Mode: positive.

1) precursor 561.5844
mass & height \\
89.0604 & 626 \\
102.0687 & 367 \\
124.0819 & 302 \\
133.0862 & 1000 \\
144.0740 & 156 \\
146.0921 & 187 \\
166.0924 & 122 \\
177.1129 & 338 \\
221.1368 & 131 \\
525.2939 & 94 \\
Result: Low-mass fragments fit 89.0604 C4H9O2+. Commonly read as 89.0604 (polyethylene glycol unit), though other structures fit. Elutes at 4.5 min.

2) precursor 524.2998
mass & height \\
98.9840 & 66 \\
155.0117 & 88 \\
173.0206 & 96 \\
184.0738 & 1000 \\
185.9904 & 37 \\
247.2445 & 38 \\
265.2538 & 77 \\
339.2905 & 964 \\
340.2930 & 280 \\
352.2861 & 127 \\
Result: Tentatively the lipid LPS 18:1 (C24H46NO9P, [M+H]+). Elutes at 6.2 min.
Fragment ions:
352.2861 C21H38NO3+ (C3H9O6P lost)
339.2905 C21H39O3+ (C3H8NO6P lost)
265.2538 C18H33O+
184.0738 C5H15NO4P+
173.0206 C3H10O6P+
155.0117 C3H8O5P+
98.9840 H4O4P+

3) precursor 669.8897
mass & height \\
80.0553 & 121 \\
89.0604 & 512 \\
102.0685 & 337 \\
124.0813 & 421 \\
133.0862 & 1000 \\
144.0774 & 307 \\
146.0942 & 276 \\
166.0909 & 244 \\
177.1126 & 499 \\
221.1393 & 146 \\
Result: Low-mass fragments fit 89.0604 C4H9O2+. Commonly read as 89.0604 (polyethylene glycol unit), though other structures fit. Elutes at 4.9 min.

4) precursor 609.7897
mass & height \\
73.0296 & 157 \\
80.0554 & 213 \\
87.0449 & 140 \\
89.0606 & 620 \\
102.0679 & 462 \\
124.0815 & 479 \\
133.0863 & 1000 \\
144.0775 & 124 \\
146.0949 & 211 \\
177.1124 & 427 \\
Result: Low-mass fragments fit 89.0606 C4H9O2+, 87.0449 C4H7O2+. Commonly read as 89.0606 (polyethylene glycol unit), though other structures fit. Elutes at 4.9 min.

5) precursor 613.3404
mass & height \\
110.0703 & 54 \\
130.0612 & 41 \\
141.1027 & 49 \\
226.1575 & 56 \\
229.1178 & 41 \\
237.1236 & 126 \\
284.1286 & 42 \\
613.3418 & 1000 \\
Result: Best ion formula, uncertain: C26H54NaO14+. Another ion of the same compound would help confirm this. Elutes at 3.3 min.

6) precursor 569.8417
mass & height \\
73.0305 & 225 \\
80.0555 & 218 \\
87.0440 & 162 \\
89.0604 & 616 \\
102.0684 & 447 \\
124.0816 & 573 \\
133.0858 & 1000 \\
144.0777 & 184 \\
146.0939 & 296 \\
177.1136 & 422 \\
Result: Low-mass fragments fit 89.0604 C4H9O2+, 87.0440 C4H7O2+. Commonly read as 89.0604 (polyethylene glycol unit), though other structures fit. Elutes at 5.0 min.

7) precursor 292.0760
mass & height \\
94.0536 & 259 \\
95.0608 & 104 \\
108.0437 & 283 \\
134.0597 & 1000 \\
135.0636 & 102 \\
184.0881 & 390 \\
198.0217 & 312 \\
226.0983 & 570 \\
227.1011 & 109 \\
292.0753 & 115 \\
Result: Likely CC(=O)Nc1ccc(S(=O)(=O)Nc2ccccn2)cc1 (C13H13N3O3S, [M+H]+). Likely class: Benzene and substituted derivatives. Elutes at 2.6 min.
Fragment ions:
292.0753 precursor
226.0983 C13H12N3O+ (H2O2S lost)
198.0217 C8H8NO3S+ (*S(=O)(=O)c1ccc(NC(C)=O)cc1)
184.0881 C11H10N3+ (C2H4O3S lost)
134.0597 C8H8NO+ (*c1ccc(NC(C)=O)cc1)
108.0437 C6H6NO+ (C7H8N2O2S lost)
95.0608 C5H7N2+ (*Nc1ccccn1)
94.0536 C5H6N2+•
Ranked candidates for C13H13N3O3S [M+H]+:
81% CC(=O)Nc1ccc(S(=O)(=O)Nc2ccccn2)cc1
19% other

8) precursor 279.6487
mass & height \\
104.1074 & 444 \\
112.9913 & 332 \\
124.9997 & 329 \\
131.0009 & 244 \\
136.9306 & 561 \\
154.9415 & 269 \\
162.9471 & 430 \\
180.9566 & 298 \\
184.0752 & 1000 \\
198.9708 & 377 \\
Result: Unknown. Elutes at 6.1 min.

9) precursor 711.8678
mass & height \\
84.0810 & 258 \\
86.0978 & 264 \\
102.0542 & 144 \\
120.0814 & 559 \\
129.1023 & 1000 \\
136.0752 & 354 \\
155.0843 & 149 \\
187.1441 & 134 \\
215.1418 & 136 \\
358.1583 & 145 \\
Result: Low-mass fragments fit 129.1023 C6H13N2O+, 120.0814 C8H10N+, 84.0810 C5H10N+. Commonly read as 120.0814 (phenylalanine immonium), 84.0810 (lysine or pipecolate immonium), though other structures fit. Elutes at 3.9 min.

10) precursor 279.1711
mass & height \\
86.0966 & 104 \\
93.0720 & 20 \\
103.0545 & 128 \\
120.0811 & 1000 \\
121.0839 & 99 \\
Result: [M+H]+ of C15H22N2O3; a weak lead is 2-[[(2S)-2-amino-3-phenylpropanoyl]amino]hexanoic acid, CCCCC(NC(=O)C(N)Cc1ccccc1)C(=O)O or something close to it. Likely class: Carboxylic acids and derivatives. Elutes at 3.0 min.
Fragment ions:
120.0811 C8H10N+ (C7H13NO3 lost)
103.0545 C8H7+ (C7H16N2O3 lost)
86.0966 C5H12N+ (C10H11NO3 lost)

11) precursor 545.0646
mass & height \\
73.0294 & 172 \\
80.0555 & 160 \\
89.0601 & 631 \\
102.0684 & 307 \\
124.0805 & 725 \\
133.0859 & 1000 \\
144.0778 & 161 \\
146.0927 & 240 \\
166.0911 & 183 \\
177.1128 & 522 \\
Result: Low-mass fragments fit 89.0601 C4H9O2+. Commonly read as 89.0601 (polyethylene glycol unit), though other structures fit. Elutes at 4.5 min.

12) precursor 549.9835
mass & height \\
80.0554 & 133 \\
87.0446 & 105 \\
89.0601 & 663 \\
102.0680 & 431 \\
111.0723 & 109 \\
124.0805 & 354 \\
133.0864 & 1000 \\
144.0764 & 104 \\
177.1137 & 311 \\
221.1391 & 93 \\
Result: Low-mass fragments fit 89.0601 C4H9O2+, 87.0446 C4H7O2+. Commonly read as 89.0601 (polyethylene glycol unit), though other structures fit. Elutes at 4.3 min.

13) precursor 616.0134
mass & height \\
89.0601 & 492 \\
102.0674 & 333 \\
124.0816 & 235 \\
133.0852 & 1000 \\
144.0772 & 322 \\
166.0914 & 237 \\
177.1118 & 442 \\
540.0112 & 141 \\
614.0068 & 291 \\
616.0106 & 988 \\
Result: Low-mass fragments fit 89.0601 C4H9O2+. Commonly read as 89.0601 (polyethylene glycol unit), though other structures fit. Elutes at 4.4 min.

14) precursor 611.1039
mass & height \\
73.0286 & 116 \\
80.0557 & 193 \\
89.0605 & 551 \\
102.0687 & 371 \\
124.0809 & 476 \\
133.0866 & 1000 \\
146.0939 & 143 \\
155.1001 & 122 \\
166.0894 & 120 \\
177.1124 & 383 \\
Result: Low-mass fragments fit 89.0605 C4H9O2+, 73.0286 C3H5O2+. Commonly read as 89.0605 (polyethylene glycol unit), though other structures fit. Elutes at 4.6 min.

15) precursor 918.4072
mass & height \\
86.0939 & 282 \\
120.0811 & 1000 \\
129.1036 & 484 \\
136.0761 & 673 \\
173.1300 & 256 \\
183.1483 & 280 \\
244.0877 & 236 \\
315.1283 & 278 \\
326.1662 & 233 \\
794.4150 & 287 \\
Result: Best ion formula, uncertain: C49H56N7O11+. Elutes at 5.3 min.
Fragment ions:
326.1662 C22H20N3+
244.0877 C16H10N3+
136.0761 C8H10NO+
129.1036 C6H13N2O+
120.0811 C8H10N+

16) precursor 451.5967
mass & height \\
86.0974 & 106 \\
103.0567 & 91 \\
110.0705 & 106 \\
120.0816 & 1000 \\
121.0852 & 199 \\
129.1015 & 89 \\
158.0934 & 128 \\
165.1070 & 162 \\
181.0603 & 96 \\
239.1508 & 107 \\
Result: Low-mass fragments fit 120.0816 C8H10N+. Commonly read as 120.0816 (phenylalanine immonium), though other structures fit. Elutes at 3.2 min.

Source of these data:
Organism or sample type: Homo sapiens
Mass spectrometer: impact
Sample: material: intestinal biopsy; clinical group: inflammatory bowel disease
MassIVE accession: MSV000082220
